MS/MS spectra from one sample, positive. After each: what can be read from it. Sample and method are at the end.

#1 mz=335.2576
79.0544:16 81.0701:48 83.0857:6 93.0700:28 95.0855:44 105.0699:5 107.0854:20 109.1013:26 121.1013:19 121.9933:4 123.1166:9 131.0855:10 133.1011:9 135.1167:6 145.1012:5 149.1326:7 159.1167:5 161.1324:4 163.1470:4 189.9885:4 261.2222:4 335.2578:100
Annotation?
Tentatively the lipid MG 18:3 (C21H36O4, [M+H-H2O]+). Confidence 0.67. RT = 5.1 min.
Assigned peaks: 335.2578 = C21H35O3+ (precursor) | 261.2222 = C18H29O+ loss of C3H6O2 | 161.1324 = C12H17+ | 159.1167 = C12H15+ | 149.1326 = C11H17+ | 145.1012 = C11H13+ | 135.1167 = C10H15+ | 133.1011 = C10H13+ | 131.0855 = C10H11+ | 123.1166 = C9H15+ | 121.1013 = C9H13+ | 109.1013 = C8H13+ | 107.0854 = C8H11+ | 105.0699 = C8H9+ | 95.0855 = C7H11+ | 93.0700 = C7H9+ | 83.0857 = C6H11+ | 81.0701 = C6H9+ | 79.0544 = C6H7+

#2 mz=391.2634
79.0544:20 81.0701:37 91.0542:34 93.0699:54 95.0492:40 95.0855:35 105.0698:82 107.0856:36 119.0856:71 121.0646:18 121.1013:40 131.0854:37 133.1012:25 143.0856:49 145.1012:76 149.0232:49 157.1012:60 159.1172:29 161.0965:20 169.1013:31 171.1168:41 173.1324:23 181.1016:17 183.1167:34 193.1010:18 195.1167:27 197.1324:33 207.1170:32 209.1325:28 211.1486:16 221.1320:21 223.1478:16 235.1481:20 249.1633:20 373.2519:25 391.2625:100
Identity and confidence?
Ion formula probably C27H35O2+. Confidence 0.81. RT = 5.1 min.
Assigned peaks: 391.2625 = C27H35O2+ (precursor) | 373.2519 = C27H33O+ loss of H2O | 249.1633 = C19H21+ | 235.1481 = C18H19+ | 223.1478 = C17H19+ | 221.1320 = C17H17+ | 211.1486 = C16H19+ | 209.1325 = C16H17+ | 207.1170 = C16H15+ | 197.1324 = C15H17+ | 195.1167 = C15H15+ | 193.1010 = C15H13+ | 183.1167 = C14H15+ | 181.1016 = C14H13+ | 173.1324 = C13H17+ | 171.1168 = C13H15+ | 169.1013 = C13H13+ | 161.0965 = C11H13O+ | 159.1172 = C12H15+ | 157.1012 = C12H13+ | 145.1012 = C11H13+ | 143.0856 = C11H11+ | 133.1012 = C10H13+ | 131.0854 = C10H11+ | 121.1013 = C9H13+ | 121.0646 = C8H9O+ | 119.0856 = C9H11+ | 107.0856 = C8H11+ | 105.0698 = C8H9+ | 95.0855 = C7H11+ | 95.0492 = C6H7O+ | 93.0699 = C7H9+ | 91.0542 = C7H7+ | 81.0701 = C6H9+ | 79.0544 = C6H7+

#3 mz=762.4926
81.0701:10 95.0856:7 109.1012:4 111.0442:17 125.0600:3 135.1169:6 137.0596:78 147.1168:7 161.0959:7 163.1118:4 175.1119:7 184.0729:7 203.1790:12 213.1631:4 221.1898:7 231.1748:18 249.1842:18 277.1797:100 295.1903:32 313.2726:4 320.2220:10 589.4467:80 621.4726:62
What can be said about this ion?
Precursor loses C2H8NO4P to 621.4726. Small ions: 147.1168 C11H15+, 135.1169 C10H15+, 111.0442 C6H7O2+, 95.0856 C7H11+, 81.0701 C6H9+. No confident formula. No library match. RT = 5.1 min

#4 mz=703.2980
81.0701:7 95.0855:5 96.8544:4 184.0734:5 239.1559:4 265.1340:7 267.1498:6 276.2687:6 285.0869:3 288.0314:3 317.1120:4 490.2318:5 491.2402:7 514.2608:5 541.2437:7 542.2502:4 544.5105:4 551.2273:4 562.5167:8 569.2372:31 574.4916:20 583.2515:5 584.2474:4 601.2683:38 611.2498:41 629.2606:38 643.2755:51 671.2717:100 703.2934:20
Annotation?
Ion formula probably C37H43N4O10+. Confidence 0.61. RT = 5.2 min.
Assigned peaks: 703.2934 = C37H43N4O10+ (precursor) | 671.2717 = C36H39N4O9+ loss of CH4O | 643.2755 = C35H39N4O8+ loss of C2H4O2 | 629.2606 = C34H37N4O8+ loss of C3H6O2 | 611.2498 = C34H35N4O7+ loss of C3H8O3 | 601.2683 = C33H37N4O7+ | 584.2474 = C31H38NO10+ | 583.2515 = C32H39O10+ | 542.2502 = C28H36N3O8+ | 514.2608 = C32H36NO5+ | 491.2402 = C25H35N2O8+ | 276.2687 = C19H34N+ | 267.1498 = C17H19N2O+ | 265.1340 = C17H17N2O+ | 95.0855 = C7H11+ | 81.0701 = C6H9+

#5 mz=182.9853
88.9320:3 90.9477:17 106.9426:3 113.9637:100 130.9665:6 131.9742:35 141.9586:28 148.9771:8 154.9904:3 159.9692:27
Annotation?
Reads as inorganic or metal-containing ion. Confidence 0.80. RT = 5.2 min

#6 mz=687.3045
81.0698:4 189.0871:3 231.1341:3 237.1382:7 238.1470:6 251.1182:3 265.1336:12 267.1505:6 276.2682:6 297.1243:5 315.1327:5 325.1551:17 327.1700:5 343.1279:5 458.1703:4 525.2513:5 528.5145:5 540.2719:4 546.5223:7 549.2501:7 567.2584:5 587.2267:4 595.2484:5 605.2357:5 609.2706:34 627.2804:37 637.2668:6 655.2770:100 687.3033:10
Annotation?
Ion C37H43N4O9+, likely [M+H]+ of C37H42N4O9; structure open. Confidence 0.78. RT = 5.3 min.
Assigned peaks: 687.3033 = C37H43N4O9+ (precursor) | 655.2770 = C36H39N4O8+ loss of CH4O | 637.2668 = C36H37N4O7+ loss of CH6O2 | 627.2804 = C35H39N4O7+ loss of C2H4O2 | 609.2706 = C35H37N4O6+ loss of C2H6O3 | 343.1279 = C18H19N2O5+ | 327.1700 = C19H23N2O3+ | 325.1551 = C19H21N2O3+ | 315.1327 = C17H19N2O4+ | 297.1243 = C17H17N2O3+ | 276.2682 = C19H34N+ | 267.1505 = C17H19N2O+ | 265.1336 = C17H17N2O+ | 237.1382 = C16H17N2+ | 81.0698 = C6H9+

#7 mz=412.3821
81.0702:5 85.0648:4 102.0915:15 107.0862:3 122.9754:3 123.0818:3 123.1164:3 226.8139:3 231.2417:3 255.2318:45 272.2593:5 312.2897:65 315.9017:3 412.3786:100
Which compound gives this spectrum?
Small ions: 123.1164 C9H15+, 107.0862 C8H11+, 102.0915 C5H12NO+, 85.0648 C5H9O+, 81.0702 C6H9+. No confident formula. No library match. RT = 5.3 min

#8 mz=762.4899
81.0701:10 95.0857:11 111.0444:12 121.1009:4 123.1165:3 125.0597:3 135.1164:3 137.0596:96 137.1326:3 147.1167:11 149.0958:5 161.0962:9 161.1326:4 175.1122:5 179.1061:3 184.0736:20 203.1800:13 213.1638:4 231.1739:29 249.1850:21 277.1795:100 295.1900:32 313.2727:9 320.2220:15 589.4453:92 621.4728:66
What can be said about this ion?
Precursor loses C2H8NO4P to 621.4728. Small ions: 147.1167 C11H15+, 111.0444 C6H7O2+, 95.0857 C7H11+, 81.0701 C6H9+. No confident formula. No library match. RT = 5.3 min

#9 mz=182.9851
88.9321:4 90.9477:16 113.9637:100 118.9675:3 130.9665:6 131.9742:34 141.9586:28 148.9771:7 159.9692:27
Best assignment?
Reads as inorganic or metal-containing ion. Confidence 0.80. RT = 5.4 min

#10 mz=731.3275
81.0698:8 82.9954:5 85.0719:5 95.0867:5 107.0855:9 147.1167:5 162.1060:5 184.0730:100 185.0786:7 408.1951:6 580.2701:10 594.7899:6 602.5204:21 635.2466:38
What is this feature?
Small ions: 107.0855 C8H11+, 81.0698 C6H9+. No confident formula. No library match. RT = 5.4 min

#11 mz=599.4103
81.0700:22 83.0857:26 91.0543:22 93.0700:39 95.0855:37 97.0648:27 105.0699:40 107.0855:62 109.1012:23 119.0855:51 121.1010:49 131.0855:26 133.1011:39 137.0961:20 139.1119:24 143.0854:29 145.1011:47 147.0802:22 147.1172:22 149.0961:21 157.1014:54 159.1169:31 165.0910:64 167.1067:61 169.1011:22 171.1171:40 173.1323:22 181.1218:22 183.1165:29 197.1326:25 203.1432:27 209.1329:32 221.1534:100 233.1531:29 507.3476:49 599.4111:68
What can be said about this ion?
Ion formula probably C40H55O4+. Confidence 0.79. RT = 5.4 min.
Assigned peaks: 599.4111 = C40H55O4+ (precursor) | 507.3476 = C33H47O4+ loss of C7H8 | 233.1531 = C15H21O2+ | 221.1534 = C14H21O2+ | 209.1329 = C16H17+ | 203.1432 = C14H19O+ | 197.1326 = C15H17+ | 183.1165 = C14H15+ | 181.1218 = C11H17O2+ | 173.1323 = C13H17+ | 171.1171 = C13H15+ | 169.1011 = C13H13+ | 167.1067 = C10H15O2+ | 165.0910 = C10H13O2+ | 159.1169 = C12H15+ | 157.1014 = C12H13+ | 149.0961 = C10H13O+ | 147.1172 = C11H15+ | 147.0802 = C10H11O+ | 145.1011 = C11H13+ | 143.0854 = C11H11+ | 139.1119 = C9H15O+ | 137.0961 = C9H13O+ | 133.1011 = C10H13+ | 131.0855 = C10H11+ | 121.1010 = C9H13+ | 119.0855 = C9H11+ | 109.1012 = C8H13+ | 107.0855 = C8H11+ | 105.0699 = C8H9+ | 97.0648 = C6H9O+ | 95.0855 = C7H11+ | 93.0700 = C7H9+ | 91.0543 = C7H7+ | 83.0857 = C6H11+ | 81.0700 = C6H9+

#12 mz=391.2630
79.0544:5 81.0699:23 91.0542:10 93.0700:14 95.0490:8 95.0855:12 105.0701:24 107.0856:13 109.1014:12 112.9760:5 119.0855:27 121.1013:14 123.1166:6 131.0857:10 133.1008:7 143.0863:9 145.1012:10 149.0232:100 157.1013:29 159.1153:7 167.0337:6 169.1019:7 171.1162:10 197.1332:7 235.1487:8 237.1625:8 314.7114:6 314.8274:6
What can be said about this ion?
Ion formula probably C27H35O2+. This scan alone may not settle the call. Confidence 0.80. RT = 5.4 min.
Assigned peaks: 235.1487 = C18H19+ | 197.1332 = C15H17+ | 171.1162 = C13H15+ | 169.1019 = C13H13+ | 157.1013 = C12H13+ | 145.1012 = C11H13+ | 143.0863 = C11H11+ | 133.1008 = C10H13+ | 131.0857 = C10H11+ | 123.1166 = C9H15+ | 121.1013 = C9H13+ | 119.0855 = C9H11+ | 109.1014 = C8H13+ | 107.0856 = C8H11+ | 105.0701 = C8H9+ | 95.0855 = C7H11+ | 95.0490 = C6H7O+ | 93.0700 = C7H9+ | 91.0542 = C7H7+ | 81.0699 = C6H9+ | 79.0544 = C6H7+

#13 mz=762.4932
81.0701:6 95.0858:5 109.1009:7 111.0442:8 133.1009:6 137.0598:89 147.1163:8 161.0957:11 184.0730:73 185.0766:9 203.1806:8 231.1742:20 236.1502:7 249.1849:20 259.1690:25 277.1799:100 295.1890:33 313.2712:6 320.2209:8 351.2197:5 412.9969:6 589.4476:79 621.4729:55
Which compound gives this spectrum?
Precursor loses C2H8NO4P to 621.4729. Small ions: 147.1163 C11H15+, 133.1009 C10H13+, 111.0442 C6H7O2+, 109.1009 C8H13+, 95.0858 C7H11+, 81.0701 C6H9+. No confident formula. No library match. RT = 5.4 min

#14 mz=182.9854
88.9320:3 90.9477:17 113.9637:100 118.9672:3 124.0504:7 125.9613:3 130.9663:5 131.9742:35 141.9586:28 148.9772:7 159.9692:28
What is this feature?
Reads as inorganic or metal-containing ion. Confidence 0.80. RT = 5.4 min

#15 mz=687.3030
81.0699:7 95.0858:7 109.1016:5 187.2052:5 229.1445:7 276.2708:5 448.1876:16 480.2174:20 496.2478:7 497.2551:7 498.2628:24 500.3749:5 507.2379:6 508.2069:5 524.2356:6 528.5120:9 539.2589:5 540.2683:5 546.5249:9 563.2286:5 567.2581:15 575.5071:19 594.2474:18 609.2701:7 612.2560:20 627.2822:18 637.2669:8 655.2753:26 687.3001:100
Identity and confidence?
Ion formula probably C37H43N4O9+. Confidence 0.56. RT = 5.5 min.
Assigned peaks: 687.3001 = C37H43N4O9+ (precursor) | 655.2753 = C36H39N4O8+ loss of CH4O | 637.2669 = C36H37N4O7+ loss of CH6O2 | 627.2822 = C35H39N4O7+ loss of C2H4O2 | 612.2560 = C34H36N4O7+• | 609.2701 = C35H37N4O6+ loss of C2H6O3 | 563.2286 = C32H35O9+ | 540.2683 = C29H38N3O7+ | 539.2589 = C36H33N3O2+• | 524.2356 = C35H30N3O2+ | 508.2069 = C27H30N3O7+ | 498.2628 = C32H36NO4+ | 496.2478 = C32H34NO4+ | 480.2174 = C31H30NO4+ | 448.1876 = C25H26N3O5+ | 187.2052 = C12H27O+ | 109.1016 = C8H13+ | 95.0858 = C7H11+ | 81.0699 = C6H9+

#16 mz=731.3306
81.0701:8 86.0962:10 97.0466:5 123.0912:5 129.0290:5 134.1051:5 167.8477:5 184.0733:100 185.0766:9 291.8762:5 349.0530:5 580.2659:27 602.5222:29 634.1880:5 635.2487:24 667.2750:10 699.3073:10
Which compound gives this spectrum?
Small ions: 86.0962 C5H12N+, 81.0701 C6H9+. No confident formula. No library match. RT = 5.5 min

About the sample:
Species: Cucumis melo
Instrument: Q Exactive
Study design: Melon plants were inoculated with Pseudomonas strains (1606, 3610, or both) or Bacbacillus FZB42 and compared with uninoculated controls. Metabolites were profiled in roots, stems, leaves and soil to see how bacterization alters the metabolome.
Sample metadata: material: leaf 2; treatment: Pseudomonas 3610
Study: bacterized plants
